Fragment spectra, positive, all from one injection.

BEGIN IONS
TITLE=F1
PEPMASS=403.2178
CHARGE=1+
396.1199 5
356.0517 5
320.6725 6
270.1837 5
232.9280 8
215.1391 100 C10H19N2O3+ loss of C7H12N2O4
171.1134 5 C8H15N2O2+
164.0709 6 C9H10NO2+
161.0919 9 C6H13N2O3+
140.0682 5
104.9263 6
88.1108 5
88.0392 5 C3H6NO2+
86.0965 30 C5H12N+
72.0811 9 C4H10N+
70.0654 67 C4H8N+
62.9528 4
53.0697 4
END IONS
Ion formula probably C17H31N4O7+. This ion alone may not settle the call. It comes off at 36 s.

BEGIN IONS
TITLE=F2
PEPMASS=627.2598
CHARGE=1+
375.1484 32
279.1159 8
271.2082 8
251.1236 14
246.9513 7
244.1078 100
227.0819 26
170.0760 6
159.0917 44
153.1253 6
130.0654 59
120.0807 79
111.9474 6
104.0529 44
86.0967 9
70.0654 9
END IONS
Small ions: 159.0917 C10H11N2+, 130.0654 C9H8N+, 120.0807 C8H10N+, 86.0967 C5H12N+, 70.0654 C4H8N+. It comes off at 210 s.

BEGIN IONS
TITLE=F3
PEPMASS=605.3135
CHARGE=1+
561.0093 5
443.1584 5
341.1458 6 C14H21N4O6+
316.1843 6
302.2867 5
229.1545 100 C11H21N2O3+
171.0769 8 C7H11N2O3+
74.0603 10 C3H8NO+
70.0652 42 C4H8N+
END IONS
C25H45N6O11+; most likely C25H44N6O11 as [M+H]+. No structure assigned. Likely class: Polypeptides. It comes off at 124 s.

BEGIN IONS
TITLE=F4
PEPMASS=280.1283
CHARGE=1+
280.1287 4 precursor
261.1276 4
215.1407 2
173.1283 3
149.0745 20
149.0233 12 C8H5O3+ loss of C5H13N3O
147.1127 4
133.0608 11 C4H9N2O3+ loss of C9H9NO
131.0636 3
130.0865 8 C6H12NO2+ loss of C7H6N2O2
129.1024 12 C6H13N2O+ loss of C7H5NO3
120.0808 100 C8H10N+ loss of C5H8N2O4
110.0713 3
109.0746 2
104.0523 3
102.0552 3
102.0373 4
88.0395 3
87.0555 3
86.0966 19 C5H12N+ loss of C8H6N2O4
84.9597 3
84.0810 15 C5H10N+ loss of C8H8N2O4
84.0446 4
74.0602 11 C3H8NO+
72.0810 25 C4H10N+
70.0654 69 C4H8N+
60.0449 4 C2H6NO+
56.0500 4 C3H6N+
END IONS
[M+H]+ of C13H17N3O4; a weak lead is Phe-Asn, NC(=O)CC(NC(=O)C(N)Cc1ccccc1)C(=O)O or something close to it. Likely class: Carboxylic acids and derivatives. It comes off at 28 s.
Structure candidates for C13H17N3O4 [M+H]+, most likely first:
  Phe-Asn, NC(=O)CC(NC(=O)C(N)Cc1ccccc1)C(=O)O (0.57)
  other (0.43)

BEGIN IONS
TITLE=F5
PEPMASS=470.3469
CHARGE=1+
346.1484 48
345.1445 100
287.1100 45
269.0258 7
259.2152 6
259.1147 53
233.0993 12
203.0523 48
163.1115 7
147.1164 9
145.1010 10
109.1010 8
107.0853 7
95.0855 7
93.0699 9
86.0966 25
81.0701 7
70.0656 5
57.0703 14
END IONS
Small ions: 163.1115 C11H15O+, 147.1164 C11H15+, 145.1010 C11H13+, 109.1010 C8H13+, 107.0853 C8H11+, 95.0855 C7H11+, 93.0699 C7H9+, 86.0966 C5H12N+, 81.0701 C6H9+, 70.0656 C4H8N+, 57.0703 C4H9+. It comes off at 239 s.

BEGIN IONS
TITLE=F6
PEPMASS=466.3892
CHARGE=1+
445.8839 3
262.9240 11
161.1446 3
151.0754 100 C9H11O2+
111.8882 3
109.1010 2
90.9768 3
80.9481 11
64.9778 4
END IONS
Ion formula probably C28H52NO4+. It comes off at 449 s.

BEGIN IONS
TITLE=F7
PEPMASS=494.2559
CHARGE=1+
476.2471 9 C26H38NO5S+ loss of H2O
476.0940 4
402.9695 4
351.2311 21 C24H31O2+ loss of C2H9NO4S
333.2201 27
315.2081 6
281.1609 4
227.1435 7 C16H19O+
210.1350 6
209.1323 100 C16H17+
197.1328 7 C15H17+
173.0956 5 C12H13O+
171.1178 5 C13H15+
161.0251 4
155.0856 6 C12H11+
126.0216 33 C2H8NO3S+
120.0809 6 C8H10N+
93.9127 4
86.0965 5 C5H12N+
84.0812 4
72.0812 4
55.0358 3
53.9677 3
51.9641 3
END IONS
Ion formula probably C26H40NO6S+. Likely class: Steroids and steroid derivatives. It comes off at 210 s.

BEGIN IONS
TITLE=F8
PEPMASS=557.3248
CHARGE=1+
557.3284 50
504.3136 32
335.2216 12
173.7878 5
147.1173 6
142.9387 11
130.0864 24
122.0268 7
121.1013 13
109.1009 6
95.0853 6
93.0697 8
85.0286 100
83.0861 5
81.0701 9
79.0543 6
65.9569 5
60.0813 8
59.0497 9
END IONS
Small ions: 147.1173 C11H15+, 130.0864 C6H12NO2+, 121.1013 C9H13+, 109.1009 C8H13+, 95.0853 C7H11+, 93.0697 C7H9+, 85.0286 C4H5O2+, 83.0861 C6H11+, 81.0701 C6H9+, 79.0543 C6H7+, 60.0813 C3H10N+, 59.0497 C3H7O+. It comes off at 314 s.

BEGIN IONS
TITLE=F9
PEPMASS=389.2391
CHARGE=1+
240.1343 15 C11H18N3O3+ loss of C6H15NO3
231.1698 16 C11H23N2O3+ loss of C6H10N2O3
215.9425 3
182.9355 3
159.0760 12 C6H11N2O3+
141.0658 12 C6H9N2O2+
132.1027 4 C6H14NO2+
131.0810 5 C5H11N2O2+
120.0802 6 C8H10N+
116.0703 5 C5H10NO2+
110.0712 4 C5H8N3+
86.0965 69 C5H12N+
84.0445 5 C4H6NO+
74.0601 4
72.0810 100 C4H10N+
70.0656 3
55.0548 2
END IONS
C17H33N4O6+; most likely C17H32N4O6 as [M+H]+. No structure assigned. Likely class: Polypeptides. This scan alone may not settle the call. It comes off at 128 s.
Structure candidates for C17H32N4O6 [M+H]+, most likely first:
  CC(C)CC(NC(=O)C(NC(=O)CN)C(C)O)C(=O)NC(C(=O)O)C(C)C (in silico) (0.15)
  other (0.85)

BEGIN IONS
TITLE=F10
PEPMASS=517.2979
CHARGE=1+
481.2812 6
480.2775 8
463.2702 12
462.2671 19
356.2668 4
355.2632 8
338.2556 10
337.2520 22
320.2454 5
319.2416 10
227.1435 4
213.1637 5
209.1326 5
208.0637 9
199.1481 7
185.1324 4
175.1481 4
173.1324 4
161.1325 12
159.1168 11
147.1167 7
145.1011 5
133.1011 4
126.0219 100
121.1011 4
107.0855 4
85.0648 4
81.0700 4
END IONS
Small ions: 161.1325 C12H17+, 159.1168 C12H15+, 147.1167 C11H15+. It comes off at 224 s.

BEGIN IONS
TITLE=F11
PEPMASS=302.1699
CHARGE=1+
302.1687 17 precursor
284.1606 3
216.1421 3
215.1392 73 C10H19N2O3+ loss of C3H5NO2
202.1068 4
185.0922 39 C8H13N2O3+ loss of C5H11NO2
169.1334 3
157.0972 62 C7H13N2O2+ loss of C6H11NO3
129.1020 3
118.0863 5 C5H12NO2+ loss of C8H12N2O3
110.0714 12 C5H8N3+ loss of C8H16O5
86.0965 12 C5H12N+
84.0807 4 C5H10N+
72.0811 24 C4H10N+
70.0654 100 C4H8N+
60.0448 9 C2H6NO+
END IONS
Likely Ser-Pro-Val, CC(C)C(NC(=O)C1CCCN1C(=O)C(N)CO)C(=O)O or a close isomer (C13H23N3O5, [M+H]+). Likely class: Carboxylic acids and derivatives. It comes off at 29 s.
Structure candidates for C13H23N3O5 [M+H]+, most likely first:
  Ser-Pro-Val, CC(C)C(NC(=O)C1CCCN1C(=O)C(N)CO)C(=O)O (0.72)
  other (0.28)

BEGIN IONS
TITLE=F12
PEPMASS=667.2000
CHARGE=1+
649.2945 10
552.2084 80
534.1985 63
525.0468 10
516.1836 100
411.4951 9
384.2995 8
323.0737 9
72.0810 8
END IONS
Tentative formulas, best first: C29H35N2O16+ 0.09. Small ions: 72.0810 C4H10N+. It comes off at 232 s.

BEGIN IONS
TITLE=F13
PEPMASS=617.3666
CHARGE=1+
266.0457 6
261.1601 25 C15H21N2O2+
244.1295 35 C10H18N3O4+
233.1651 36 C14H21N2O+
214.0607 6 C11H8N3O2+
187.1076 100 C8H15N2O3+
159.0921 8 C10H11N2+
155.0815 40 C7H11N2O2+
153.8671 5
148.0037 28
140.0683 32
127.0863 28 C6H11N2O+
120.0807 65 C8H10N+
103.8906 5
86.0965 41 C5H12N+
70.0654 46 C4H8N+
54.0607 4
END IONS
Ion formula probably C31H49N6O7+. This scan alone may not settle the call. It comes off at 208 s.

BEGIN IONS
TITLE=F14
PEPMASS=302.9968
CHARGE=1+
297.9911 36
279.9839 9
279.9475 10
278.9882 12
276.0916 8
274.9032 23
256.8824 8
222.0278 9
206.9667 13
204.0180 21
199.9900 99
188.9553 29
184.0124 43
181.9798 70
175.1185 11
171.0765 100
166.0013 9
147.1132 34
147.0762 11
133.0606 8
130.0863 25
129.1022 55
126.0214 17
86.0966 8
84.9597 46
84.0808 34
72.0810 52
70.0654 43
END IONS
Small ions: 86.0966 C5H12N+, 84.0808 C5H10N+, 72.0810 C4H10N+, 70.0654 C4H8N+. It comes off at 18 s.

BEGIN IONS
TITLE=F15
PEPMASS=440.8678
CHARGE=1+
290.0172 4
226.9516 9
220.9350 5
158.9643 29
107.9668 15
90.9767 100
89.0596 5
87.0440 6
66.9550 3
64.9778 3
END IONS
Likely inorganic or metal-containing ion. It comes off at 452 s.

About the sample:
Organism: Mus musculus
MS platform: Q Exactive
Preparation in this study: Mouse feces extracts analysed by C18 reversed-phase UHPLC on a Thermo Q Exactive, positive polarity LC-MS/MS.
Material: feces
Medium: high-fat diet
Study: SEED - Fpr1
Repository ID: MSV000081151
